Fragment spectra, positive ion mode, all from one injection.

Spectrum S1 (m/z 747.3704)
229.154 0.115 (C11H21N2O3+)
230.113 0.086 (C9H16N3O4+)
233.129 1.000 (C13H17N2O2+)
234.131 0.177
244.128 0.103 (C10H18N3O4+)
245.114 0.087
261.122 0.395
262.128 0.108
279.133 0.103 (C14H19N2O4+)
376.186 0.263 (C19H26N3O5+)
469.248 0.130 (C30H33N2O3+)
700.397 0.160
701.403 0.118
744.387 0.085
Interpretation: Likely formula C39H50N6O9 ([M+H]+, ion C39H51N6O9+). This scan alone may not settle the call. Estimated probability 0.88. RT 6.2 min.

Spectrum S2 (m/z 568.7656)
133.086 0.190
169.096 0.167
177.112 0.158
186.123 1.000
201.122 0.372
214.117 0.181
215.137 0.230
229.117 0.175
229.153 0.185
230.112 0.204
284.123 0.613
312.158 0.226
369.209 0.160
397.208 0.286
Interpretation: No formula scored well. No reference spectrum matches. RT 6.5 min.

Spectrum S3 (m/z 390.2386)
105.070 0.046 (C8H9+)
120.081 0.179 (C8H10N+)
130.066 0.046 (C9H8N+)
132.080 0.303 (C9H10N+)
133.085 0.051
188.143 1.000 (C13H18N+)
189.146 0.138
231.150 0.167 (C14H19N2O+)
232.153 0.046
245.165 0.161 (C15H21N2O+)
273.160 0.066 (C16H21N2O2+)
277.155 0.526 (C15H21N2O3+)
278.158 0.074
Interpretation: Best ion formula, uncertain: C21H32N3O4+. Estimated probability 0.78. RT 6.6 min.

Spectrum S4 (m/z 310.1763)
109.102 0.062 (C8H13+)
123.057 0.190
124.062 0.078
136.064 0.092
137.071 0.149 (C7H9N2O+)
137.108 0.128 (C8H13N2+)
153.101 0.134
165.102 1.000 (C9H13N2O+)
166.108 0.087
193.096 0.350
217.025 0.058
236.181 0.052
295.103 0.058
310.175 0.434 (C15H24N3O4+ (precursor))
Interpretation: Likely formula C15H23N3O4 ([M+H]+, ion C15H24N3O4+). This scan alone may not settle the call. Estimated probability 0.77. RT 6.5 min.

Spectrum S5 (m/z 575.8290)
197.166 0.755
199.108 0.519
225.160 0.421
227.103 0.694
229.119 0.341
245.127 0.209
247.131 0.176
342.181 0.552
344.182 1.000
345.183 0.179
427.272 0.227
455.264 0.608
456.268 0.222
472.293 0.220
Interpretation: No formula scored well. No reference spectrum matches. RT 6.1 min.

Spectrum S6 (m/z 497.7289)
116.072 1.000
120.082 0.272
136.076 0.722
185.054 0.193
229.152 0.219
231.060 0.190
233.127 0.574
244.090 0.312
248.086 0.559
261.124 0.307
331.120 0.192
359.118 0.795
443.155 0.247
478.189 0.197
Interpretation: By mass alone: 136.076 C8H10NO+. Commonly read as 136.076 (tyrosine immonium), though other structures fit. No formula scored well. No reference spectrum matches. RT 6.2 min.

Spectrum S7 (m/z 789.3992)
229.154 0.041 (C11H21N2O3+)
307.127 0.137
406.194 1.000
407.198 0.224
408.199 0.053
Interpretation: Best ion formula, uncertain: C36H58N6NaO12+. Estimated probability 0.51. RT 6.5 min.

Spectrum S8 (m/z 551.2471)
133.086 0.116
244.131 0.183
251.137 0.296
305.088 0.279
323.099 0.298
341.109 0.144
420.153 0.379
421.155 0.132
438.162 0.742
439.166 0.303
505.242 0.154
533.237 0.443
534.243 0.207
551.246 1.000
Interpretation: Mass differences fit H2O to 533.237, CH2O2 to 505.242. By mass alone: 133.086 C6H13O3+. Commonly read as 133.086 (polyethylene glycol unit), though other structures fit. Candidate ion formulas, none certain: C27H34F3N4O5+ 0.11. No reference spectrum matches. RT 6.5 min.

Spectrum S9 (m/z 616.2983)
120.081 0.134 (C8H10N+)
183.151 0.064
229.153 1.000
230.158 0.120
Interpretation: Likely formula C30H41N5O9 ([M+H]+, ion C30H42N5O9+). Estimated probability 0.81. RT 5.9 min.
Possible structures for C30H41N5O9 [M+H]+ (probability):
  CCC(C)C(NC(=O)C1CCCN1C(=O)C(Cc1ccccc1)NC(=O)C(CCC(=O)O)NC(=O)C1CCC(=O)N1)C(=O)O (in silico) 7%
  CC(C)CC(NC(=O)C1CCCN1C(=O)C(Cc1ccccc1)NC(=O)C(CCC(=O)O)NC(=O)C1CCC(=O)N1)C(=O)O (in silico) 4%
  something else 89%

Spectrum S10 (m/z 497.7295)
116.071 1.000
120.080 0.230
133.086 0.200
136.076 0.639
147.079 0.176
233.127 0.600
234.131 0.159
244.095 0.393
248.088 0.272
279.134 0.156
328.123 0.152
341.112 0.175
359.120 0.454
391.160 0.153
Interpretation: By mass alone: 136.076 C8H10NO+, 133.086 C6H13O3+, 116.071 C5H10NO2+. Commonly read as 136.076 (tyrosine immonium), 133.086 (polyethylene glycol unit), though other structures fit. No formula scored well. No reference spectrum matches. RT 6.7 min.

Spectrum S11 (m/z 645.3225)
120.083 0.052
147.079 0.048 (C8H12NaO+)
209.091 0.055 (C10H13N2O3+)
229.155 0.196
244.130 0.063
252.100 0.053 (C14H15NNaO2+)
349.148 0.091
389.179 0.088
417.171 0.075
435.187 0.074
462.231 0.155 (C20H33N5NaO6+)
532.237 0.371 (C23H35N5NaO8+)
533.240 0.132
645.319 1.000 (C29H46N6NaO9+ (precursor))
Interpretation: Likely formula C29H46N6O9 ([M+Na]+, ion C29H46N6NaO9+). Estimated probability 0.83. RT 5.9 min.

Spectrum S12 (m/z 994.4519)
229.152 0.109
233.128 0.280 (C13H17N2O2+)
261.123 0.670 (C14H17N2O3+)
262.126 0.150
359.120 0.142
376.187 1.000
377.188 0.224
489.268 0.120
506.190 0.243
591.279 0.165
619.273 0.549
620.265 0.111
879.384 0.185 (C42H55N8O13+)
994.454 0.185 (C47H64N9O15+ (precursor))
Interpretation: Best ion formula, uncertain: C47H64N9O15+. Estimated probability 0.61. RT 6.2 min.

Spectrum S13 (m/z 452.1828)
138.054 0.077
183.146 0.059 (C8H20N2NaO+)
196.039 0.044
215.138 0.043
225.072 0.046 (C13H14NaS+)
242.043 0.058
251.136 0.159 (C11H20N2NaO3+)
273.124 0.047
338.118 0.043
339.097 1.000 (C13H20N2NaO5S+)
340.098 0.136
341.091 0.066
452.178 0.394 (C19H31N3NaO6S+ (precursor))
Interpretation: Likely formula C19H31N3O6S ([M+Na]+, ion C19H31N3NaO6S+). Class: Carboxylic acids and derivatives. This scan alone may not settle the call. Estimated probability 0.89. RT 6.3 min.

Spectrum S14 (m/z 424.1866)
110.086 0.073
120.080 1.000 (C8H10N+)
123.084 0.099
154.055 0.110
166.087 0.208 (C9H12NO2+)
170.058 0.149 (C8H10O4+•)
179.104 0.080
184.079 0.096
186.091 0.289 (C12H12NO+)
197.122 0.069
231.117 0.504 (C18H15+)
237.117 0.113
308.176 0.065 (C19H22N3O+)
422.185 0.077
Interpretation: Likely formula C23H25N3O5 ([M+H]+, ion C23H26N3O5+). Estimated probability 0.82. RT 6.5 min.

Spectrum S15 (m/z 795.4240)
197.128 0.074 (C10H17N2O2+)
213.087 0.062 (C9H13N2O4+)
225.122 0.093
230.113 1.000 (C9H16N3O4+)
231.115 0.093
329.180 0.071 (C13H29O9+)
354.165 0.385
355.167 0.076
439.254 0.239
440.256 0.065
459.182 0.115 (C17H27N6O9+)
467.248 0.438
468.251 0.098
566.316 0.099
Interpretation: Likely formula C36H58N8O12 ([M+H]+, ion C36H59N8O12+). Estimated probability 0.79. RT 5.8 min.
Possible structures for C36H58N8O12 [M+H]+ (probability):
  CCC(C)C(NC(=O)C(CCC(=O)O)NC(=O)C(CC(C)C)NC(=O)C1CCC(=O)N1)C(=O)NC(C(=O)N1CCCC1C(=O)NC(CC(N)=O)C(=O)O)C(C)C (in silico) 8%
  CCC(C)C(NC(=O)C1CCC(=O)N1)C(=O)NC(CCC(=O)O)C(=O)NC(C(=O)NC(C(=O)N1CCCC1C(=O)NC(CC(N)=O)C(=O)O)C(C)C)C(C)CC (in silico) 3%
  something else 89%

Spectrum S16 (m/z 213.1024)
138.126 0.064
141.065 0.063
144.080 0.107 (C10H10N+)
167.074 0.381 (C12H9N+•)
168.081 1.000 (C12H10N+)
169.080 0.204
170.060 0.059 (C11H8NO+)
170.080 0.084
185.106 0.112
195.091 0.192 (C13H11N2+)
196.077 0.183 (C13H10NO+)
196.094 0.130
198.076 0.077
213.100 0.091 (C13H13N2O+ (precursor))
Interpretation: Best ion formula, uncertain: C13H13N2O+. This spectrum alone may not be enough to confirm it. Estimated probability 0.71. RT 6.0 min.

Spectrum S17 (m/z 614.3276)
116.072 0.114 (C5H10NO2+)
183.150 0.433 (C10H19N2O+)
194.056 0.190 (C8H8N3O3+)
211.144 0.303 (C11H19N2O2+)
212.144 0.103 (C15H18N+)
229.152 0.217
245.134 0.067 (C19H17+)
259.119 0.328 (C13H15N4O2+)
261.133 1.000 (C12H21O6+)
262.135 0.204
263.144 0.069 (C19H19O+)
287.120 0.067
289.131 0.245
326.207 0.094
Interpretation: Best ion formula, uncertain: C30H44N7O7+. Estimated probability 0.57. RT 6.2 min.

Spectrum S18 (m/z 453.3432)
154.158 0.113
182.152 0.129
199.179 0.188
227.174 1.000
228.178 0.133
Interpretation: Ion formula C24H45N4O4+; adduct and structure open. This ion alone may not settle the call. RT 5.8 min.

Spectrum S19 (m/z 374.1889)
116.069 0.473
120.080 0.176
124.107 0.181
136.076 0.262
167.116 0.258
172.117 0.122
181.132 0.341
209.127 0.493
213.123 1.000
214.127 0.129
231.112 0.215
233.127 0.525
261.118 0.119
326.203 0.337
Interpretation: By mass alone: 136.076 C8H10NO+, 120.080 C8H10N+. Commonly read as 136.076 (tyrosine immonium), 120.080 (phenylalanine immonium), though other structures fit. No formula scored well. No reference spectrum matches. RT 6.0 min.

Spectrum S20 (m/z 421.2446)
151.124 0.767 (C9H15N2+)
152.126 0.065
179.117 0.189 (C10H15N2O+)
207.113 1.000 (C11H15N2O2+)
208.115 0.126
215.139 0.301 (C10H19N2O3+)
259.115 0.041
Interpretation: Likely formula C21H32N4O5 ([M+H]+, ion C21H33N4O5+). Estimated probability 0.81. RT 6.4 min.

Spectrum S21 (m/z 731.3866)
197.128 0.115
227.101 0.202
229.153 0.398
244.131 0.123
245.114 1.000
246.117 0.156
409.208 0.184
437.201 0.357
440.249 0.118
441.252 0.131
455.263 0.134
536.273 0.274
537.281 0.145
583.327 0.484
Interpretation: No formula scored well. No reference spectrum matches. RT 6.4 min.

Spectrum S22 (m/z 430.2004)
126.057 0.105
130.062 0.106 (C4H8N3O2+)
146.056 0.085 (C4H8N3O3+)
157.061 0.060 (C6H9N2O3+)
159.090 0.065
171.102 0.058 (C9H15O3+)
174.058 0.748 (C7H12NO2S+)
175.063 0.159
183.148 0.101
188.072 0.088
202.051 0.127 (C11H8NO3+)
203.054 0.060
229.154 1.000 (C11H21N2O3+)
382.194 0.073
Interpretation: Best ion formula, uncertain: C19H32N3O6S+. Class: Carboxylic acids and derivatives. Estimated probability 0.74. RT 6.3 min.

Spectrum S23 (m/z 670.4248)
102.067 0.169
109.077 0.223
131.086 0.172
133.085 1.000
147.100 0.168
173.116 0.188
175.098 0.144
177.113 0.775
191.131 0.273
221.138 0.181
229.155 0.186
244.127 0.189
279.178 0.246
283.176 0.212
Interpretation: By mass alone: 131.086 C10H11+. No formula scored well. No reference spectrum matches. RT 6.7 min.

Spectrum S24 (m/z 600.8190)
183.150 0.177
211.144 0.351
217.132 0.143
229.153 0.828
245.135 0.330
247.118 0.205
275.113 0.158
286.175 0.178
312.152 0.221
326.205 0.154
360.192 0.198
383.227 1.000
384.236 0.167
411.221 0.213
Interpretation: No formula scored well. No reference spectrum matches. RT 6.1 min.

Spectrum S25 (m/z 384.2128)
127.088 0.054
142.086 0.095 (C7H12NO2+)
169.135 0.065
170.080 0.086
182.051 0.315
215.139 1.000 (C10H19N2O3+)
216.141 0.136
239.099 0.045
239.141 0.066
250.112 0.142
251.110 0.050
267.139 0.194
268.135 0.117
285.126 0.054
Interpretation: Best ion formula, uncertain: C18H30N3O6+. This scan alone may not settle the call. Estimated probability 0.88. RT 6.4 min.

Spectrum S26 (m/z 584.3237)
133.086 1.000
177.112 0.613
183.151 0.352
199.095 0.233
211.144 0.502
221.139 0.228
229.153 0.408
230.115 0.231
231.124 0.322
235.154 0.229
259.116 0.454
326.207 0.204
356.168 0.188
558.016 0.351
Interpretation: No formula scored well. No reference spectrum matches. RT 6.5 min.

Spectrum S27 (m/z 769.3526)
136.077 0.030
183.149 0.045 (C10H19N2O+)
212.100 0.029
229.155 0.162 (C11H21N2O3+)
230.116 0.061
244.131 0.028 (C13H19NNaO2+)
247.112 0.027
398.165 0.035
440.245 0.032
509.245 0.047
626.293 0.026
672.298 0.141 (C34H43N5NaO8+)
673.303 0.054
769.352 1.000 (C39H50N6NaO9+ (precursor))
Interpretation: Likely formula C39H50N6O9 ([M+Na]+, ion C39H50N6NaO9+). This ion alone may not settle the call. Estimated probability 0.83. RT 6.0 min.

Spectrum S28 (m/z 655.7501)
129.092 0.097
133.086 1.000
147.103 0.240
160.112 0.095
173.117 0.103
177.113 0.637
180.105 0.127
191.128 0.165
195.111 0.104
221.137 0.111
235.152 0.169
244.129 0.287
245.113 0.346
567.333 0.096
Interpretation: By mass alone: 160.112 C11H14N+, 133.086 C6H13O3+. Commonly read as 133.086 (polyethylene glycol unit), though other structures fit. No formula scored well. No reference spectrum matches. RT 6.7 min.

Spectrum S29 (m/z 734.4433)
154.123 0.408 (C9H16NO+)
169.133 0.145 (C9H17N2O+)
182.118 0.312 (C10H16NO2+)
227.104 0.051 (C11H11N6+)
229.157 0.052
244.129 1.000 (C10H18N3O4+)
245.130 0.139
267.206 0.202 (C15H27N2O2+)
295.202 0.499 (C16H27N2O3+)
296.205 0.118
440.247 0.106 (C15H34N7O8+)
463.328 0.047
491.324 0.163
492.325 0.053
Interpretation: Likely formula C36H59N7O9 ([M+H]+, ion C36H60N7O9+). Estimated probability 0.78. RT 6.6 min.

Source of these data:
Organism or sample type: Cutibacterium acnes
Acquired on: maXis
Study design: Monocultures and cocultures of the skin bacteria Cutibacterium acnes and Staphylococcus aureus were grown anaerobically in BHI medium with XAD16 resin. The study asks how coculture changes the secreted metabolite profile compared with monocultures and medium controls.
Material: culture XAD16 extract
Method: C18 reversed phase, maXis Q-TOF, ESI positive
Medium: BHI with XAD16
Setting: anaerobic
Strain: KPA171202
Extract: methanol-water (4:1)
Treatment: monoculture
Study: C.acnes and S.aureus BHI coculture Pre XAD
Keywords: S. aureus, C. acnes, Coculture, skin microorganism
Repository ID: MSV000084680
